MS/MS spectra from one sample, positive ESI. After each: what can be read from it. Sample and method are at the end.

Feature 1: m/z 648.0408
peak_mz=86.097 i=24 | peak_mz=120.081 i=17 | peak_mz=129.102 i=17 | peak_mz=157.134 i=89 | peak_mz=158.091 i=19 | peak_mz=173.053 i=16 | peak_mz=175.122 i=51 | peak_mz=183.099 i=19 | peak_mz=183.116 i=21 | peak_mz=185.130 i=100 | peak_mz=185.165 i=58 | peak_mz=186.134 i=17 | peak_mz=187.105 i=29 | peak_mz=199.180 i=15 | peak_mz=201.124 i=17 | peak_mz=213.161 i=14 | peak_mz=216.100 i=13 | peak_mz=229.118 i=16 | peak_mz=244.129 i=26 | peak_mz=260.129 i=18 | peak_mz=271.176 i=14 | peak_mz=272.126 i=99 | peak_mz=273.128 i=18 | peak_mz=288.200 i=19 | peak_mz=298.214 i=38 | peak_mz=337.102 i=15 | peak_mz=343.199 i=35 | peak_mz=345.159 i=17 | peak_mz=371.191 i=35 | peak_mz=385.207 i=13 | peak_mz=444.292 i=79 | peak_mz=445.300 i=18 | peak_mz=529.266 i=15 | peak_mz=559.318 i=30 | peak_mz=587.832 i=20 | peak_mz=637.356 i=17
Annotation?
Fragments with one fitting formula: 120.081 C8H10N+, 86.097 C5H12N+. No formula scored well. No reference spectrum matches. tR 3.9 min.

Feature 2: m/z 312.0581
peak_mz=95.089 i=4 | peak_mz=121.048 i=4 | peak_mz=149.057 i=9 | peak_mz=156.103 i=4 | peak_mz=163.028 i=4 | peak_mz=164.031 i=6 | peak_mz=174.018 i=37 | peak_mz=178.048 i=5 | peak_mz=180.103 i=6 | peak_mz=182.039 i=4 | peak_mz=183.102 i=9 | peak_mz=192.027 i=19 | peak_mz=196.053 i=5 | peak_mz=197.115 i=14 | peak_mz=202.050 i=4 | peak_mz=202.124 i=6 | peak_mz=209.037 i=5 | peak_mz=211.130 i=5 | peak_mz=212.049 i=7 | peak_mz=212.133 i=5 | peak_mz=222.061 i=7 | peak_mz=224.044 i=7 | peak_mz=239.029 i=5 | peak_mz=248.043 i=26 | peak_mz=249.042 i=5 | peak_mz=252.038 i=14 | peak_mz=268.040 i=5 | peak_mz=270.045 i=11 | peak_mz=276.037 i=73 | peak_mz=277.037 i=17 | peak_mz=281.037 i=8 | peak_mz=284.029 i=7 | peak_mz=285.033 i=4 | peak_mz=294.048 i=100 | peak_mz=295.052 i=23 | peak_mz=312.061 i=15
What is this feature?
Mass differences fit H2O to 294.048, 2 H2O to 276.037, C2H4O2 to 252.038, CH2O2 + H2O to 248.043. No formula scored well. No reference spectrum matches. tR 3.6 min.

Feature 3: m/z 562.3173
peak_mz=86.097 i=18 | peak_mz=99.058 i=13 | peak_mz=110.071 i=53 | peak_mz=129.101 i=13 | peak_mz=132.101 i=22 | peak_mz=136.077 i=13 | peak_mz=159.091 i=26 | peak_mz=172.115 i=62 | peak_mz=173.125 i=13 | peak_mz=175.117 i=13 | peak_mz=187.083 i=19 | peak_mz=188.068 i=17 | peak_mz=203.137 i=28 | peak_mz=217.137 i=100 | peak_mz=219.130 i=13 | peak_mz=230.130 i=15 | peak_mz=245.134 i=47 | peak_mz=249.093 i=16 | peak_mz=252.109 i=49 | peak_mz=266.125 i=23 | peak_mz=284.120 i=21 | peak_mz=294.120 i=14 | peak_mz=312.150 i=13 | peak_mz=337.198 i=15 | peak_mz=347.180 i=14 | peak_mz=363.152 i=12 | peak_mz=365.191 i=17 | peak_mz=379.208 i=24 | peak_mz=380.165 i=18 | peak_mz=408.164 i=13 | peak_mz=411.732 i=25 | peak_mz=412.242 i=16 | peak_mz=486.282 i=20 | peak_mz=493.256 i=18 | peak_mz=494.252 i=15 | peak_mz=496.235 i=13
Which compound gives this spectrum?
Fragments with one fitting formula: 136.077 C8H10NO+, 86.097 C5H12N+. No formula scored well. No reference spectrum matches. tR 3.4 min.

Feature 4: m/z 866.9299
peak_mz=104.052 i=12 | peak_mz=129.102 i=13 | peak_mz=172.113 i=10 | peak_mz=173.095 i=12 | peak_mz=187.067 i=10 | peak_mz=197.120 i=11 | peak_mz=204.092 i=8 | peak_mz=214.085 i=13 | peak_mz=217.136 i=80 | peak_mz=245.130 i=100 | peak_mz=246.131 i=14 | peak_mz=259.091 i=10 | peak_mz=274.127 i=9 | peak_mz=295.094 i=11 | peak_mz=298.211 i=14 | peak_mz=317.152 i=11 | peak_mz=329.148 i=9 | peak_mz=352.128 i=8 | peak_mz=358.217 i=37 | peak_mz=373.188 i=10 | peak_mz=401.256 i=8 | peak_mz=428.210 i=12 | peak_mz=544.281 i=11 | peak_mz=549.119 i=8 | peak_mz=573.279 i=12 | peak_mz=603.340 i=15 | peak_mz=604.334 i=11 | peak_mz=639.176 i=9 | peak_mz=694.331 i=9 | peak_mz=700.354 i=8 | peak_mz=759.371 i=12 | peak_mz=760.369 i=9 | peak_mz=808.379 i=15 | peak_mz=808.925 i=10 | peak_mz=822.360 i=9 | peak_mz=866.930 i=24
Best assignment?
Fragments with one fitting formula: 172.113 C12H14N+. No formula scored well. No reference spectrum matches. tR 3.6 min.

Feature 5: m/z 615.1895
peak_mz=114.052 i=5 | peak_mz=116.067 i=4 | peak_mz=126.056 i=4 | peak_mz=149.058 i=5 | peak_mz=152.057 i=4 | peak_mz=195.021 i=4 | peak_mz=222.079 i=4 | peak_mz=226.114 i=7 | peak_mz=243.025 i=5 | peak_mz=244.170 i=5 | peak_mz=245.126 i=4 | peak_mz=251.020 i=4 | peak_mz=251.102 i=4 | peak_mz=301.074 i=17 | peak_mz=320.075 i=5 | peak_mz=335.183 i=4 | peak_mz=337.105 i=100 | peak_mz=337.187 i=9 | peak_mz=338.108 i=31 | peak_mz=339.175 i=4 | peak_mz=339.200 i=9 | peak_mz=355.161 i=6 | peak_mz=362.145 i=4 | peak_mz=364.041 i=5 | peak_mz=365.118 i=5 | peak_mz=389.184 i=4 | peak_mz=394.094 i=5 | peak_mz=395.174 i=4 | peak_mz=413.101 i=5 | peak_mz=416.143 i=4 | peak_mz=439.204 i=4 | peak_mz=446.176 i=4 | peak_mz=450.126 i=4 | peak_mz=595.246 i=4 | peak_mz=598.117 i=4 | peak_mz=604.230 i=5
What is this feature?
No formula scored well. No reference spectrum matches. tR 2.5 min.

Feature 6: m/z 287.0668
peak_mz=129.059 i=4 | peak_mz=157.075 i=3 | peak_mz=158.061 i=3 | peak_mz=168.044 i=4 | peak_mz=182.095 i=7 | peak_mz=183.103 i=29 | peak_mz=184.103 i=3 | peak_mz=185.070 i=5 label=C11H9N2O+ | peak_mz=188.147 i=3 | peak_mz=195.053 i=12 | peak_mz=196.040 i=34 | peak_mz=196.110 i=3 | peak_mz=197.039 i=4 | peak_mz=197.117 i=44 | peak_mz=198.120 i=11 | peak_mz=201.043 i=8 | peak_mz=201.083 i=3 | peak_mz=202.109 i=3 | peak_mz=213.066 i=79 label=C12H9N2O2+ loss of C2H2O3 | peak_mz=214.054 i=11 | peak_mz=215.052 i=3 | peak_mz=223.051 i=12 label=C13H7N2O2+ loss of CH2O2 + H2O | peak_mz=224.032 i=10 | peak_mz=229.085 i=3 | peak_mz=229.134 i=4 | peak_mz=229.176 i=3 | peak_mz=230.153 i=4 | peak_mz=241.060 i=13 label=C13H9N2O3+ loss of CH2O2 | peak_mz=242.061 i=7 | peak_mz=253.040 i=3 | peak_mz=255.042 i=4 | peak_mz=256.048 i=3 | peak_mz=269.055 i=100 label=C14H9N2O4+ loss of H2O | peak_mz=270.054 i=17 | peak_mz=271.057 i=4 | peak_mz=285.077 i=9
What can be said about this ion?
Ion C14H11N2O5+, likely [M+H]+ of C14H10N2O5; structure open. tR 4.0 min.
Candidates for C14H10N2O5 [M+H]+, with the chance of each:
- Cinnabarin, Nc1c(C(=O)O)c2nc3c(CO)cccc3oc-2cc1=O, p=10%
- not listed, p=90%

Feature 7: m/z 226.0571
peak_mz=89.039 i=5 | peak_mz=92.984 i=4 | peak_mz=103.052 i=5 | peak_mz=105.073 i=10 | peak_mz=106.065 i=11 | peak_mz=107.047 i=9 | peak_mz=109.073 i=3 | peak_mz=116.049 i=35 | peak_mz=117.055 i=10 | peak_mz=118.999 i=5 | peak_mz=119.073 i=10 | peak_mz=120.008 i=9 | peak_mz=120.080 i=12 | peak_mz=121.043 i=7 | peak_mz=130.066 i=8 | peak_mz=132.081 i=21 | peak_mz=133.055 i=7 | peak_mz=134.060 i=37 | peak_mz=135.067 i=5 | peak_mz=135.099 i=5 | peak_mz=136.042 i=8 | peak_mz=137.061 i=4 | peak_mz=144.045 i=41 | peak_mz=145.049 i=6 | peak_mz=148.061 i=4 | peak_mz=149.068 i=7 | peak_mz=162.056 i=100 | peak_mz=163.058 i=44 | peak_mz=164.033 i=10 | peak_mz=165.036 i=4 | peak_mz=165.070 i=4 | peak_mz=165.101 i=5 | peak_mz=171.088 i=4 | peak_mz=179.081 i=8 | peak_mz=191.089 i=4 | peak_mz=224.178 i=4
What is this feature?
No formula scored well. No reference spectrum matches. tR 0.5 min.

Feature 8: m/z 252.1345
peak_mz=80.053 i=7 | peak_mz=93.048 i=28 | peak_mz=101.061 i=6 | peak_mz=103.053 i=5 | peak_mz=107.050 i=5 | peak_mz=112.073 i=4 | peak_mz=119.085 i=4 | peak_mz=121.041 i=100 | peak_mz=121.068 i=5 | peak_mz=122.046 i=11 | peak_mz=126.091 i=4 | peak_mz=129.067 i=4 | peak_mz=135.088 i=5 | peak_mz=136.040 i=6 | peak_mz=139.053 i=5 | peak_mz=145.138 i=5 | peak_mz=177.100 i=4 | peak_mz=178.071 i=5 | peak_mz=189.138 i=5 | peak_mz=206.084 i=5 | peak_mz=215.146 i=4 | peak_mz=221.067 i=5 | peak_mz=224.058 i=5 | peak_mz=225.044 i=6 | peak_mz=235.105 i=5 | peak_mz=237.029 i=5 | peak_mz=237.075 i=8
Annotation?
Candidate ion formulas, none certain: C12H18N3O3+ (score 0.74, explains 37%). The first would be C12H17N3O3 as [M+H]+. If C12H18N3O3+: fragment formulas: 139.053 C11H7+, 136.040 C7H6NO2+, 129.067 C5H9N2O2+, 126.091 C7H12NO+, 121.041 C6H5N2O+, 119.085 C9H11+, 107.050 C7H7O+, 103.053 C8H7+, 101.061 C5H9O2+. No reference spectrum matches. tR 2.5 min.

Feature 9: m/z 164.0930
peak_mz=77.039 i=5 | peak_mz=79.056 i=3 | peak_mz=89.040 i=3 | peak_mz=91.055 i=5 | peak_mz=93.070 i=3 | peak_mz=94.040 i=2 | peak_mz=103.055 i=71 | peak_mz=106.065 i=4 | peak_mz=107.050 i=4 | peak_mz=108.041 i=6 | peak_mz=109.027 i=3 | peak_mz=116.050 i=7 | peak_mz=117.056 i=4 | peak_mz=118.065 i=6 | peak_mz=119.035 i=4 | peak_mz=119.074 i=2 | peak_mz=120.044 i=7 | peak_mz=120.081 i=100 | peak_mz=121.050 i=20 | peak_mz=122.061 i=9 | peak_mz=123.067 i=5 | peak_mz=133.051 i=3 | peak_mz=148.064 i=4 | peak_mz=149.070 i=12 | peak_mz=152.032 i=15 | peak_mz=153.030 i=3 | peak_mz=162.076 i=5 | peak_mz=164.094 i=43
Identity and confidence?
The ion is C7H10N5+. A better scan would help confirm this. Some main peaks are unassigned, so the spectrum may be mixed. tR 0.4 min.

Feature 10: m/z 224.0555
peak_mz=89.040 i=2 | peak_mz=91.058 i=2 | peak_mz=105.075 i=2 | peak_mz=106.064 i=6 | peak_mz=107.049 i=6 label=C7H7O+ | peak_mz=116.051 i=22 label=C8H6N+ | peak_mz=117.036 i=2 | peak_mz=117.057 i=7 | peak_mz=120.080 i=3 | peak_mz=130.069 i=3 | peak_mz=132.042 i=2 | peak_mz=132.079 i=5 | peak_mz=134.060 i=40 label=C8H8NO+ loss of C2H2O4 | peak_mz=135.066 i=4 | peak_mz=137.008 i=2 | peak_mz=144.045 i=36 label=C9H6NO+ loss of CH4O4 | peak_mz=145.046 i=3 | peak_mz=153.040 i=5 | peak_mz=162.055 i=100 label=C9H8NO2+ loss of CH2O3 | peak_mz=163.058 i=21 | peak_mz=164.035 i=10 label=C8H6NO3+ loss of C2H4O2 | peak_mz=164.084 i=3 | peak_mz=165.033 i=2 | peak_mz=178.089 i=2
Identity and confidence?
Tentative composition C10H10NO5+. This spectrum alone may not be enough to confirm it. tR 0.5 min.
Candidates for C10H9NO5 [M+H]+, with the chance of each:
- 2,3-dihydro-3,5-dihydroxy-2-oxo-3-indoleacetic acid, O=C(O)CC1(O)C(=O)Nc2ccc(O)cc21, p=28%
- not listed, p=72%

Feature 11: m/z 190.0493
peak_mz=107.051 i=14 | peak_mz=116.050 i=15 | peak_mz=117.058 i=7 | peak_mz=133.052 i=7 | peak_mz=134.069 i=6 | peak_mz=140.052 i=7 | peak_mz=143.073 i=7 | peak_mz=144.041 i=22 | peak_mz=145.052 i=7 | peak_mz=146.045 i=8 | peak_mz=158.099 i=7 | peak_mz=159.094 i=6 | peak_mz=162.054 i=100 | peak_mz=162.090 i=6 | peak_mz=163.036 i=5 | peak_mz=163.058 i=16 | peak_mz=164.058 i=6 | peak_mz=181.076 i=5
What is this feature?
The ion is C10H8NO3+. A better scan would help confirm this. tR 1.3 min.

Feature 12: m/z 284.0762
peak_mz=96.069 i=6 | peak_mz=107.036 i=6 | peak_mz=118.066 i=10 label=C8H8N+ | peak_mz=127.090 i=6 | peak_mz=134.060 i=10 label=C8H8NO+ | peak_mz=136.043 i=6 | peak_mz=144.009 i=6 | peak_mz=147.033 i=9 | peak_mz=148.039 i=25 label=C8H6NO2+ | peak_mz=149.044 i=15 label=C5H9O5+ | peak_mz=152.068 i=7 | peak_mz=159.096 i=6 | peak_mz=160.037 i=20 | peak_mz=162.055 i=9 label=C9H8NO2+ | peak_mz=164.034 i=18 label=C8H6NO3+ | peak_mz=171.997 i=6 | peak_mz=172.038 i=14 | peak_mz=174.020 i=13 | peak_mz=174.054 i=19 label=C10H8NO2+ | peak_mz=175.028 i=26 | peak_mz=177.042 i=77 | peak_mz=177.129 i=6 | peak_mz=178.049 i=34 | peak_mz=188.034 i=100 label=C10H6NO3+ loss of C2H8O4 | peak_mz=189.036 i=18 | peak_mz=189.065 i=7 | peak_mz=192.028 i=22 | peak_mz=204.029 i=6 label=C10H6NO4+ loss of C2H8O3 | peak_mz=206.043 i=11 | peak_mz=209.090 i=6 | peak_mz=220.062 i=15 label=C11H10NO4+ loss of CH2O2 + H2O | peak_mz=224.932 i=7 | peak_mz=240.077 i=6 | peak_mz=248.054 i=86 label=C12H10NO5+ loss of 2 H2O | peak_mz=249.057 i=18 | peak_mz=266.065 i=95 label=C12H12NO6+ loss of H2O
Best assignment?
Ion C12H14NO7+, likely [M+H]+ of C12H13NO7; structure open. tR 1.1 min.

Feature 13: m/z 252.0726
peak_mz=110.024 i=3 | peak_mz=119.035 i=8 | peak_mz=121.047 i=13 | peak_mz=127.051 i=8 label=C5H7N2O2+ | peak_mz=135.066 i=15 label=C6H7N4+ | peak_mz=136.062 i=31 | peak_mz=137.045 i=7 label=C5H5N4O+ | peak_mz=137.070 i=2 | peak_mz=139.051 i=10 label=C6H7N2O2+ | peak_mz=146.058 i=2 | peak_mz=148.062 i=24 | peak_mz=149.063 i=5 | peak_mz=153.040 i=2 | peak_mz=160.063 i=11 label=C7H6N5+ loss of C2H4O4 | peak_mz=161.052 i=3 | peak_mz=162.051 i=2 | peak_mz=162.077 i=100 label=C7H8N5+ loss of C2H2O4 | peak_mz=163.079 i=9 | peak_mz=164.058 i=2 | peak_mz=188.056 i=37 label=C8H6N5O+ loss of CH2O2 + H2O | peak_mz=189.058 i=4 | peak_mz=192.052 i=31 label=C7H6N5O2+ loss of C2H4O2 | peak_mz=193.055 i=4 | peak_mz=206.068 i=4 | peak_mz=234.060 i=4 | peak_mz=252.073 i=4 label=C9H10N5O4+ (precursor)
What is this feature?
Tentatively 2-(9H-purin-6-ylamino)butanedioic acid, O=C(O)CC(Nc1ncnc2[nH]cnc12)C(=O)O (C9H9N5O4, [M+H]+). Likely class: Carboxylic acids and derivatives. tR 0.4 min.
Candidates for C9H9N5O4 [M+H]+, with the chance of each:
- 2-(9H-purin-6-ylamino)butanedioic acid, O=C(O)CC(Nc1ncnc2[nH]cnc12)C(=O)O, p=68%
- not listed, p=32%

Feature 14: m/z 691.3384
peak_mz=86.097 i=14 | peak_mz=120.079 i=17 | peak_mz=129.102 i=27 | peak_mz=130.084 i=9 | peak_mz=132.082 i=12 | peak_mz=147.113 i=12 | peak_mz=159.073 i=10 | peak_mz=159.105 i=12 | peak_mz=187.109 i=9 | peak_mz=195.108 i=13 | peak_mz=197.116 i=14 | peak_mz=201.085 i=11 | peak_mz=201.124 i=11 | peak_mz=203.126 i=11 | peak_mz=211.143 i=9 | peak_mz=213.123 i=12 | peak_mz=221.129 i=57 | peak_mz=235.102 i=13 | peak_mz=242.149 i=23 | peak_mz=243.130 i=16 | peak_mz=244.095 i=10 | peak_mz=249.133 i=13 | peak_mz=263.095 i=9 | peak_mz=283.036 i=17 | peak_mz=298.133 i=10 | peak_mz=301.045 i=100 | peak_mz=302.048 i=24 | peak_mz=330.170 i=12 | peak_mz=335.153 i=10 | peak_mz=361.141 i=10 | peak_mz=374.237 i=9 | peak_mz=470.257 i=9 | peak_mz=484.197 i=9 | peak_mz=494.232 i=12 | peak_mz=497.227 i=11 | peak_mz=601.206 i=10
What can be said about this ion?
Fragments with one fitting formula: 147.113 C6H15N2O2+, 132.082 C9H10N+, 86.097 C5H12N+. No formula scored well. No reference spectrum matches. tR 3.8 min.

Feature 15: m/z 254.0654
peak_mz=83.012 i=7 label=C4H3O2+ | peak_mz=90.031 i=6 | peak_mz=93.035 i=7 label=C6H5O+ | peak_mz=97.011 i=7 | peak_mz=106.065 i=6 label=C7H8N+ | peak_mz=107.037 i=9 | peak_mz=116.049 i=7 label=C8H6N+ | peak_mz=118.033 i=8 | peak_mz=120.045 i=12 label=C7H6NO+ | peak_mz=120.083 i=7 | peak_mz=132.046 i=8 label=C8H6NO+ | peak_mz=136.041 i=17 label=C7H6NO2+ | peak_mz=137.100 i=6 | peak_mz=146.022 i=12 | peak_mz=147.027 i=11 | peak_mz=147.059 i=7 | peak_mz=148.039 i=33 label=C8H6NO2+ | peak_mz=150.053 i=7 | peak_mz=160.037 i=7 | peak_mz=161.048 i=7 | peak_mz=162.055 i=15 label=C9H8NO2+ loss of C2H4O4 | peak_mz=163.025 i=40 | peak_mz=164.035 i=52 label=C8H6NO3+ loss of C3H6O3 | peak_mz=172.043 i=10 | peak_mz=174.019 i=100 | peak_mz=174.092 i=6 | peak_mz=175.023 i=21 | peak_mz=176.037 i=10 | peak_mz=178.053 i=11 | peak_mz=180.007 i=6 | peak_mz=188.041 i=9 | peak_mz=190.052 i=14 label=C10H8NO3+ loss of CH2O2 + H2O | peak_mz=191.050 i=10 | peak_mz=192.030 i=77 label=C9H6NO4+ loss of C2H6O2 | peak_mz=217.872 i=6 | peak_mz=236.059 i=23
Annotation?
Ion C11H12NO6+, likely [M+H]+ of C11H11NO6; structure open. tR 2.3 min.

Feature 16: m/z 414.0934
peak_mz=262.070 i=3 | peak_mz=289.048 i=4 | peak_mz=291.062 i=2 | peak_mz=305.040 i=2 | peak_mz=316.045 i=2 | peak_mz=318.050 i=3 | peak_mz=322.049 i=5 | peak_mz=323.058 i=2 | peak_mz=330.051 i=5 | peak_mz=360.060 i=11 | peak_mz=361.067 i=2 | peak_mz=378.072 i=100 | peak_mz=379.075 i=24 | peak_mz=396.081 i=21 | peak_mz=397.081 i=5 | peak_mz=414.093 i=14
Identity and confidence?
Mass differences fit 2 H2O to 378.072. Candidate ion formulas, none certain: C19H16N3O8+ (score 0.32, explains 80%). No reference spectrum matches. tR 3.9 min.

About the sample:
Species: Mus musculus
Mass spectrometer: impact
Sample metadata: method: C18 RP-UHPLC, Bruker Maxis Impact, positive ESI; extract: methanol-water (1:1); material: caecum tissue; health: healthy
Study: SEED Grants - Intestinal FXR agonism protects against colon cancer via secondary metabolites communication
Keywords: SEED Grants, Mouse, GNPS, Metabolomics
MassIVE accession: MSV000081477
